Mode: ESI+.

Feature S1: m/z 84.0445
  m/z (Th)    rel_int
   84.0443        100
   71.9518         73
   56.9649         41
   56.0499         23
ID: Composition C4H6NO+; not identified further. Another ion of the same compound would help confirm this. RT 4.0 min.

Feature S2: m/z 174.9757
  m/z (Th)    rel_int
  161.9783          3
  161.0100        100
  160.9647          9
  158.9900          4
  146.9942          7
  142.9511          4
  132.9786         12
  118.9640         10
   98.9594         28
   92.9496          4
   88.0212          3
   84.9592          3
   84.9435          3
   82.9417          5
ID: Reads as inorganic or metal-containing ion. RT 4.0 min.

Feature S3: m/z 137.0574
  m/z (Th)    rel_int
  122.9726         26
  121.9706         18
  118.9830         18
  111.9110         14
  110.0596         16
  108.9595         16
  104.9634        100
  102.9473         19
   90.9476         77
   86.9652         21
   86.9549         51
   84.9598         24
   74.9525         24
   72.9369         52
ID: Reads as inorganic or metal-containing ion. RT 4.0 min.

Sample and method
Source: Mus musculus
Acquired on: Q Exactive HF
Study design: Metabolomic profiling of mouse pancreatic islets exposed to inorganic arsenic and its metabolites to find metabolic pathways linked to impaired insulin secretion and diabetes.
Material: pancreatic islets
Project: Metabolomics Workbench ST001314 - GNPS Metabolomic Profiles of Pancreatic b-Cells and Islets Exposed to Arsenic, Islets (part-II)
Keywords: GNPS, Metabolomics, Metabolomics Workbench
